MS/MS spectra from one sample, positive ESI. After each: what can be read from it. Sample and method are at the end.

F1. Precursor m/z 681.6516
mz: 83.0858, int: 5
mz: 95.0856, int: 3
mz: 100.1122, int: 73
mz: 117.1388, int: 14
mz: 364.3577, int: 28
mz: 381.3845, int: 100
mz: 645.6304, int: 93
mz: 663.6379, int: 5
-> Tentatively CCCCCCC(O)CCCCCCCCCCC(=O)NCCCCCCNC(=O)CCCCCCCCCCC(O)CCCCCC or a related isomer (C42H84N2O4, [M+H]+). RT 12.5 min.
Ranked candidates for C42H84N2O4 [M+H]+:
  CCCCCCC(O)CCCCCCCCCCC(=O)NCCCCCCNC(=O)CCCCCCCCCCC(O)CCCCCC 0.59
  not listed 0.41
Assigned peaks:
  m/z 83.0858 C6H11+
  m/z 100.1122 C6H14N+
  m/z 117.1388 C6H17N2+
  m/z 364.3577 C24H46NO+
  m/z 381.3845 C24H49N2O+
  m/z 645.6304 C42H81N2O2+ (2 H2O lost)

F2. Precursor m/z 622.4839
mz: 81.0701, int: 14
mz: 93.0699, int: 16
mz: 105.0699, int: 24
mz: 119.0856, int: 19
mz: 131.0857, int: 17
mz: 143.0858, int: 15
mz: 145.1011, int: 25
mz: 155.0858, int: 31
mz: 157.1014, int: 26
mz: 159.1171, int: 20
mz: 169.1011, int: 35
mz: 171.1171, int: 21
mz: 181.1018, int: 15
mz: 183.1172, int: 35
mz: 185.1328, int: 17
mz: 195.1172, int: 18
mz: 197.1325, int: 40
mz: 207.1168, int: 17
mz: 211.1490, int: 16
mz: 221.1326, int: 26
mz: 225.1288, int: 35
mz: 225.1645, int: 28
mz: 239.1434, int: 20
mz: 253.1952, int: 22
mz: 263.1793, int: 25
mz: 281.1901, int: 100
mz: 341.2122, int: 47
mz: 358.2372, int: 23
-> Formula candidates: C40H64NO4+ (score 0.87, explains 95%). If C40H64NO4+: assigned ions: 358.2372 C22H32NO3+, 341.2122 C22H29O3+, 281.1901 C20H25O+, 263.1793 C20H23+, 253.1952 C19H25+, 239.1434 C17H19O+, 225.1645 C17H21+, 221.1326 C17H17+, 211.1490 C16H19+, 207.1168 C16H15+, 197.1325 C15H17+, 195.1172 C15H15+, 185.1328 C14H17+, 183.1172 C14H15+, 181.1018 C14H13+, 171.1171 C13H15+, 169.1011 C13H13+, 159.1171 C12H15+, 157.1014 C12H13+, 155.0858 C12H11+, 143.0858 C11H11+, 119.0856 C9H11+, 105.0699 C8H9+, 93.0699 C7H9+, 81.0701 C6H9+. RT 12.7 min.

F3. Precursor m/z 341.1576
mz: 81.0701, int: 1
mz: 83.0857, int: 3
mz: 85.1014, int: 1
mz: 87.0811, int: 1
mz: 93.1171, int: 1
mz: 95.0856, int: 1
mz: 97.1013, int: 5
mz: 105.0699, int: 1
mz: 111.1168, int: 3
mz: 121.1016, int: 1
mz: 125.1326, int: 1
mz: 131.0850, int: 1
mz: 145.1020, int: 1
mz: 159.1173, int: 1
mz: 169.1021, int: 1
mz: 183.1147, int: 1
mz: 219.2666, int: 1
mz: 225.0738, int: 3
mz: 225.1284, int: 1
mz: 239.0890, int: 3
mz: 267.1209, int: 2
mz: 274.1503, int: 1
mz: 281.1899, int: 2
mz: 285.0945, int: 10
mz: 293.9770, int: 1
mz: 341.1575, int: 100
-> Likely formula C15H26O7 ([M+Na]+, ion C15H26NaO7+). A better scan would help confirm this. RT 12.8 min.
Assigned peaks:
  m/z 81.0701 C6H9+
  m/z 83.0857 C6H11+
  m/z 85.1014 C6H13+
  m/z 87.0811 C5H11O+
  m/z 95.0856 C7H11+
  m/z 97.1013 C7H13+
  m/z 105.0699 C8H9+
  m/z 111.1168 C8H15+
  m/z 121.1016 C9H13+
  m/z 125.1326 C9H17+
  m/z 159.1173 C12H15+ (C3H11NaO7 lost)
  m/z 169.1021 C13H13+ (C2H13NaO7 lost)
  m/z 225.0738 C9H14NaO5+ (C6H12O2 lost)
  m/z 239.0890 C10H16NaO5+ (C5H10O2 lost)
  m/z 267.1209 C12H20NaO5+ (C3H6O2 lost)
  m/z 285.0945 C11H18NaO7+ (C4H8 lost)
  m/z 341.1575 precursor

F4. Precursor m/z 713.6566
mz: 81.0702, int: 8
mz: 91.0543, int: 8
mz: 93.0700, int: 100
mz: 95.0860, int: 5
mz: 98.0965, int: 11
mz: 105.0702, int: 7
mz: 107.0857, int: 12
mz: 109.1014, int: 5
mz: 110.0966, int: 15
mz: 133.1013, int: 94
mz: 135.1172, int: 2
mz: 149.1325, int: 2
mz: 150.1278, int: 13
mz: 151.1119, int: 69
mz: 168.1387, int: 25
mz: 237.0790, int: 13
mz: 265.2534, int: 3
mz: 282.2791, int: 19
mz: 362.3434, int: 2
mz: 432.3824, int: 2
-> Formula candidates: C46H85N2O3+ (score 0.65, explains 98%). The first would be C46H84N2O3 as [M+H]+. If C46H85N2O3+: assigned ions: 282.2791 C18H36NO+, 168.1387 C10H18NO+, 151.1119 C10H15O+, 150.1278 C10H16N+, 133.1013 C10H13+, 110.0966 C7H12N+, 109.1014 C8H13+, 107.0857 C8H11+, 105.0702 C8H9+, 98.0965 C6H12N+, 95.0860 C7H11+, 93.0700 C7H9+, 91.0543 C7H7+, 81.0702 C6H9+. RT 12.8 min.

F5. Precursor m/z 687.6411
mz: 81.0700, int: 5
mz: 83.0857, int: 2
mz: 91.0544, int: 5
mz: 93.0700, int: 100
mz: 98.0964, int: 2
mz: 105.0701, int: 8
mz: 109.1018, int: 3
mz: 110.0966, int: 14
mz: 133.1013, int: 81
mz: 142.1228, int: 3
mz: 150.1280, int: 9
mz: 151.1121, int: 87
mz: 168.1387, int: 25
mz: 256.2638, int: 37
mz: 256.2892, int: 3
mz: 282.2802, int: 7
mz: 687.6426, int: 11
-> Ion formula probably C42H84N2NaO3+. This ion alone may not settle the call. RT 13.0 min.
Assigned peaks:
  m/z 81.0700 C6H9+
  m/z 91.0544 C7H7+
  m/z 93.0700 C7H9+
  m/z 105.0701 C8H9+
  m/z 110.0966 C7H12N+
  m/z 133.1013 C10H13+
  m/z 150.1280 C10H16N+
  m/z 151.1121 C10H15O+
  m/z 168.1387 C10H18NO+
  m/z 256.2638 C16H34NO+
  m/z 282.2802 C18H36NO+
  m/z 687.6426 precursor

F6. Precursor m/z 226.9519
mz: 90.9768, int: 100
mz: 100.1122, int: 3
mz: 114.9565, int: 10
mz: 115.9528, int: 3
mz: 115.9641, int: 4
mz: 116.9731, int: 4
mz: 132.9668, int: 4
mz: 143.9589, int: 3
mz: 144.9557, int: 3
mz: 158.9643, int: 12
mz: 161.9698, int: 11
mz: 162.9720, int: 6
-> Likely inorganic or metal-containing ion. RT 13.1 min.

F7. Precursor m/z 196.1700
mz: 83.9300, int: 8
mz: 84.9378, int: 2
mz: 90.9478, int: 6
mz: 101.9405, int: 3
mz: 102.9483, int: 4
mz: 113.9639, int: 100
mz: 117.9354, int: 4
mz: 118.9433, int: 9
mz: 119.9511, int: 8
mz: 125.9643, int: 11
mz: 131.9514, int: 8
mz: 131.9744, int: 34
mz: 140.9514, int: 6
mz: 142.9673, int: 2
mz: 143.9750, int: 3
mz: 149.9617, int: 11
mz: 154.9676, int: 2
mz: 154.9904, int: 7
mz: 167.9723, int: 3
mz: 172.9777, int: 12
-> Likely inorganic or metal-containing ion. RT 13.1 min.

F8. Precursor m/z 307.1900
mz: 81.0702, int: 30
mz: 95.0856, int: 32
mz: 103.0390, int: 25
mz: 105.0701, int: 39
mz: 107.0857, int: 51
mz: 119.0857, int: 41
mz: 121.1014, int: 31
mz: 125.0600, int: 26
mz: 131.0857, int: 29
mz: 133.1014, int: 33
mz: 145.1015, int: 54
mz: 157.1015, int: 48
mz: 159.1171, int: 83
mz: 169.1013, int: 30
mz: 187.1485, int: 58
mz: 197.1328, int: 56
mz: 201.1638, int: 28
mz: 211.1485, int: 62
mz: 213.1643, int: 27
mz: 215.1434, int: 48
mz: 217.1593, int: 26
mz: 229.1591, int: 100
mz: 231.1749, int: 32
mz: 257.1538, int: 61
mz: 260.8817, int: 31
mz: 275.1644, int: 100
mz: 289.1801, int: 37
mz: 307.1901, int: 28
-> Likely formula C18H26O4 ([M+H]+, ion C18H27O4+). RT 13.1 min.
Assigned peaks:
  m/z 81.0702 C6H9+
  m/z 95.0856 C7H11+
  m/z 103.0390 C4H7O3+
  m/z 105.0701 C8H9+
  m/z 107.0857 C8H11+
  m/z 119.0857 C9H11+ (C9H16O4 lost)
  m/z 121.1014 C9H13+ (C9H14O4 lost)
  m/z 125.0600 C7H9O2+ (C11H18O2 lost)
  m/z 133.1014 C10H13+ (C8H14O4 lost)
  m/z 157.1015 C12H13+ (C6H14O4 lost)
  m/z 159.1171 C12H15+ (C6H12O4 lost)
  m/z 187.1485 C14H19+ (C4H8O4 lost)
  m/z 197.1328 C15H17+ (C3H10O4 lost)
  m/z 201.1638 C15H21+ (C3H6O4 lost)
  m/z 211.1485 C16H19+ (C2H8O4 lost)
  m/z 213.1643 C16H21+ (C2H6O4 lost)
  m/z 215.1434 C15H19O+ (C3H8O3 lost)
  m/z 217.1593 C15H21O+ (C3H6O3 lost)
  m/z 229.1591 C16H21O+ (C2H6O3 lost)
  m/z 231.1749 C16H23O+ (C2H4O3 lost)
  m/z 257.1538 C17H21O2+ (CH6O2 lost)
  m/z 275.1644 C17H23O3+ (CH4O lost)
  m/z 289.1801 C18H25O3+ (H2O lost)
  m/z 307.1901 precursor

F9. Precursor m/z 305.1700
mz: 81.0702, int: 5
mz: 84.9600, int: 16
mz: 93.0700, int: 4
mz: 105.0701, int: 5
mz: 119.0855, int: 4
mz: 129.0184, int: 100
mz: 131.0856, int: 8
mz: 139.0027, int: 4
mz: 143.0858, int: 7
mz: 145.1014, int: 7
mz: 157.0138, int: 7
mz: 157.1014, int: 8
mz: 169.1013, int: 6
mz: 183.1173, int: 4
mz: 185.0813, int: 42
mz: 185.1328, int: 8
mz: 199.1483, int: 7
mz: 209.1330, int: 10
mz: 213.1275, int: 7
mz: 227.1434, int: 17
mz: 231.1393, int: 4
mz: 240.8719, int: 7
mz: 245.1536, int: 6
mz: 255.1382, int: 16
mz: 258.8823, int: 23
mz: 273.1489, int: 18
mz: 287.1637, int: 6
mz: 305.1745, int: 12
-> Fragments with one fitting formula: 169.1013 C13H13+, 157.1014 C12H13+, 143.0858 C11H11+, 129.0184 C5H5O4+, 105.0701 C8H9+. RT 13.2 min.

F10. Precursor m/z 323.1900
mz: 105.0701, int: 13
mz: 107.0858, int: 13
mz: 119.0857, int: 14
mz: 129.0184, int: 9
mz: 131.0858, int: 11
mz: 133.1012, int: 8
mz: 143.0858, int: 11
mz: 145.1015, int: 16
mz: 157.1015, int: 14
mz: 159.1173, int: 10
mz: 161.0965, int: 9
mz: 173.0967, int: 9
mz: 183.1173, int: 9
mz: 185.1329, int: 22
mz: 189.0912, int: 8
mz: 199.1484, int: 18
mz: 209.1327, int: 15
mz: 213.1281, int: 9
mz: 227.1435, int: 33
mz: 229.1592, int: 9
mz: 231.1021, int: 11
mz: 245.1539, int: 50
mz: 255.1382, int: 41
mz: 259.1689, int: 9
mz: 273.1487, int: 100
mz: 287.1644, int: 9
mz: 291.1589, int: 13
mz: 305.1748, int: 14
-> Fragments with one fitting formula: 159.1173 C12H15+, 157.1015 C12H13+, 143.0858 C11H11+, 133.1012 C10H13+, 119.0857 C9H11+, 107.0858 C8H11+, 105.0701 C8H9+. RT 13.2 min.

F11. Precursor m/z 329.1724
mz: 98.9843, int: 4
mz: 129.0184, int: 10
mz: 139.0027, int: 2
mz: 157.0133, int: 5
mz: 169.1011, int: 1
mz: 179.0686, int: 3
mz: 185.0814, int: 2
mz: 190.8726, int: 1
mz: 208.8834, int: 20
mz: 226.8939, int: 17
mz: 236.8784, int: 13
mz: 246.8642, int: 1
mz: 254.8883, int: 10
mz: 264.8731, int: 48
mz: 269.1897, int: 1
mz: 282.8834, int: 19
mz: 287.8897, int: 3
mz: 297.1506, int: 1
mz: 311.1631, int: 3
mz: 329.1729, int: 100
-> Ion formula probably C18H26NaO4+. This ion alone may not settle the call. Much of the strong signal is not assigned to this ion. RT 13.2 min.

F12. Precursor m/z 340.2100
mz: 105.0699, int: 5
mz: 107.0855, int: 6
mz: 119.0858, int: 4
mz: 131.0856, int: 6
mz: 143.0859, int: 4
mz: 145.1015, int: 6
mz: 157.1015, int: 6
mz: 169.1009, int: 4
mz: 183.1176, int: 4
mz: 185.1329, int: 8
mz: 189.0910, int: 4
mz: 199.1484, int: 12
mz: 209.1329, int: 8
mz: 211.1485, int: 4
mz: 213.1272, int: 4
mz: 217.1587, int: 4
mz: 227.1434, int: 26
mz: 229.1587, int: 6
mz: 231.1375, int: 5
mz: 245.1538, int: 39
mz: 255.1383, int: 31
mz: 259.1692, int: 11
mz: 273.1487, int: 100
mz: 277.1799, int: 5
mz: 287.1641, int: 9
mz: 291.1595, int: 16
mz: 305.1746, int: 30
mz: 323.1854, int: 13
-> Fragments with one fitting formula: 157.1015 C12H13+, 107.0855 C8H11+. RT 13.2 min.

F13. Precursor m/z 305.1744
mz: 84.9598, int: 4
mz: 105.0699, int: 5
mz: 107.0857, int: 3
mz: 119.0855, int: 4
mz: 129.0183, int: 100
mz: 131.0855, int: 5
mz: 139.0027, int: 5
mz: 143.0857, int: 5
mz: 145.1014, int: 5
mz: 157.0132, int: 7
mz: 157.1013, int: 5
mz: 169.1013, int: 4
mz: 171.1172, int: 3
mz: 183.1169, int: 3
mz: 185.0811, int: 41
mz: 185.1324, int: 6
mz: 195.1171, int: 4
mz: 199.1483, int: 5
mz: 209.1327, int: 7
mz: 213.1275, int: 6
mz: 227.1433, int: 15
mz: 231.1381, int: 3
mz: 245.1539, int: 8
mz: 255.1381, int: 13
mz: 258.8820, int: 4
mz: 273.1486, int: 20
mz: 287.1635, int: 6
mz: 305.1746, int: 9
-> Ion formula probably C18H25O4+. A better scan would help confirm this. RT 13.2 min.
Assigned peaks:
  m/z 105.0699 C8H9+
  m/z 129.0183 C5H5O4+ (C13H20 lost)
  m/z 143.0857 C11H11+ (C7H14O4 lost)
  m/z 157.1013 C12H13+ (C6H12O4 lost)
  m/z 185.0811 C9H13O4+ (C9H12 lost)
  m/z 185.1324 C14H17+ (C4H8O4 lost)
  m/z 195.1171 C15H15+ (C3H10O4 lost)
  m/z 199.1483 C15H19+ (C3H6O4 lost)
  m/z 209.1327 C16H17+ (C2H8O4 lost)
  m/z 213.1275 C15H17O+ (C3H8O3 lost)
  m/z 227.1433 C16H19O+ (C2H6O3 lost)
  m/z 245.1539 C16H21O2+ (C2H4O2 lost)
  m/z 255.1381 C17H19O2+ (CH6O2 lost)
  m/z 273.1486 C17H21O3+ (CH4O lost)
  m/z 305.1746 precursor

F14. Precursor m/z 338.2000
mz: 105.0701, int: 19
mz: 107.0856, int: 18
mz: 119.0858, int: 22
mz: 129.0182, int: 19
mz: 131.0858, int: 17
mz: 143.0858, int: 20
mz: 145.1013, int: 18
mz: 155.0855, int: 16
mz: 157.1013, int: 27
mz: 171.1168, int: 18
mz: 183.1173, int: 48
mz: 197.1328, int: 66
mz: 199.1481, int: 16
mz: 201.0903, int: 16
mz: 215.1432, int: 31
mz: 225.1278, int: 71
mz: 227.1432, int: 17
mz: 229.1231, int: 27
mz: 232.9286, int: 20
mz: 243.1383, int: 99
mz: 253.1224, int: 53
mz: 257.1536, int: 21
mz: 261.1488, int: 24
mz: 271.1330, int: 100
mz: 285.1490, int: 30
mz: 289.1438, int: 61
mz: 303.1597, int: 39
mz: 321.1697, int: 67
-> Likely calcium adduct ion: CaC17H32NO3+. RT 13.3 min.

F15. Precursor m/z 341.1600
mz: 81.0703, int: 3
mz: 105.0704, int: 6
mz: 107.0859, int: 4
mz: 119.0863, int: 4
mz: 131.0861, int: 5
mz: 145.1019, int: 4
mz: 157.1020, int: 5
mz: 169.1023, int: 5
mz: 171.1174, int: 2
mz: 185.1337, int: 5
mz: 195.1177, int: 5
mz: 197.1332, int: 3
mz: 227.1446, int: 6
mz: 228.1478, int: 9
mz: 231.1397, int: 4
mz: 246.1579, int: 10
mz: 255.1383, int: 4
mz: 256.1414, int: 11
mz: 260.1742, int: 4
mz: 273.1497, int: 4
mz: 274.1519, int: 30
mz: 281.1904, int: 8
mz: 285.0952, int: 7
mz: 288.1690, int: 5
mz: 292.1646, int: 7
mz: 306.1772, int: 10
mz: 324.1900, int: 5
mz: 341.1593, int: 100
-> Fragments with one fitting formula: 171.1174 C13H15+, 157.1020 C12H13+, 107.0859 C8H11+, 105.0704 C8H9+, 81.0703 C6H9+. RT 13.4 min.

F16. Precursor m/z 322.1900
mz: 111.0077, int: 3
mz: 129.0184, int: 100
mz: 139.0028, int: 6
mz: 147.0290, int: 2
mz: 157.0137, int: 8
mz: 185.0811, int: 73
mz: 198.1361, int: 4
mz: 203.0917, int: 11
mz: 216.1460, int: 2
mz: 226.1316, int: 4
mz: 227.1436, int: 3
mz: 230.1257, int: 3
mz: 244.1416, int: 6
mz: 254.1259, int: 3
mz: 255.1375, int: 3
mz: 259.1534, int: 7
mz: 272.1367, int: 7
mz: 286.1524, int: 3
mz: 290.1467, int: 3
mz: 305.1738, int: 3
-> Unassigned. RT 13.5 min.

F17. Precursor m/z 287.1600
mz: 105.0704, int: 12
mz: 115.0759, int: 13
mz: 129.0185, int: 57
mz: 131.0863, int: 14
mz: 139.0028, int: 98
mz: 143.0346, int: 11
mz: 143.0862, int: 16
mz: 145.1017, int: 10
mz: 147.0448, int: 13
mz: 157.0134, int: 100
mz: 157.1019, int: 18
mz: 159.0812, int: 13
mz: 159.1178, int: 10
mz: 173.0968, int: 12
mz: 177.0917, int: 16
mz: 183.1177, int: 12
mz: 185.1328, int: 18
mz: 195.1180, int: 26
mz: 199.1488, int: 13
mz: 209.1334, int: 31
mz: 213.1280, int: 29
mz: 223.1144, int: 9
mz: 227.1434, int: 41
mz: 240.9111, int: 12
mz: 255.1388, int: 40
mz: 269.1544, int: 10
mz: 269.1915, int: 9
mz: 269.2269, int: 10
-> Fragments with one fitting formula: 157.1019 C12H13+, 157.0134 C6H5O5+, 143.0862 C11H11+, 129.0185 C5H5O4+, 115.0759 C6H11O2+, 105.0704 C8H9+. RT 13.6 min.

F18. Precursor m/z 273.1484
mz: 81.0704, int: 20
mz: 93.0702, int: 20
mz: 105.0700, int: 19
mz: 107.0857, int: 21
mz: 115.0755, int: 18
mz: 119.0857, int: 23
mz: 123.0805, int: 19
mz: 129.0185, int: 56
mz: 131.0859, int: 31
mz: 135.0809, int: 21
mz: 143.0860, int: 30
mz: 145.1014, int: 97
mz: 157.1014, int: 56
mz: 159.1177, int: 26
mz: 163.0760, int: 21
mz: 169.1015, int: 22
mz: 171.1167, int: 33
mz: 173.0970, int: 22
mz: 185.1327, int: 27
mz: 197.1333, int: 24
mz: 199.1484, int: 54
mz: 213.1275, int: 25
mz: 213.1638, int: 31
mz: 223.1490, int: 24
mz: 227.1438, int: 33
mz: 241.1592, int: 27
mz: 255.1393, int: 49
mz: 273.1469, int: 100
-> Losses from the precursor: CH2O2 to 227.1438, C2H4O2 to 213.1275, C2H2O3 to 199.1484. Fragments with one fitting formula: 171.1167 C13H15+, 169.1015 C13H13+, 157.1014 C12H13+, 143.0860 C11H11+, 135.0809 C9H11O+, 123.0805 C8H11O+, 119.0857 C9H11+, 115.0755 C6H11O2+, 107.0857 C8H11+, 105.0700 C8H9+, 93.0702 C7H9+, 81.0704 C6H9+. RT 13.9 min.

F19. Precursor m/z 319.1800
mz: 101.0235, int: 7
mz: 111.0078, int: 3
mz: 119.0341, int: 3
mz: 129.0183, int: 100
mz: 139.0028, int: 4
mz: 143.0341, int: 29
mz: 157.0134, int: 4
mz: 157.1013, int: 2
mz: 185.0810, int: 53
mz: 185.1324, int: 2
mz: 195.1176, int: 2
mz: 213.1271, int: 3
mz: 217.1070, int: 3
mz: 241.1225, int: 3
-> Fragments with one fitting formula: 101.0235 C4H5O3+. RT 13.9 min.

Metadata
Source given for the study: environmental samples
MS platform: Q Exactive
Setting: coral reef, Moorea
Material: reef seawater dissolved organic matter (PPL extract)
Extract: solid-phase extraction (PPL)
Data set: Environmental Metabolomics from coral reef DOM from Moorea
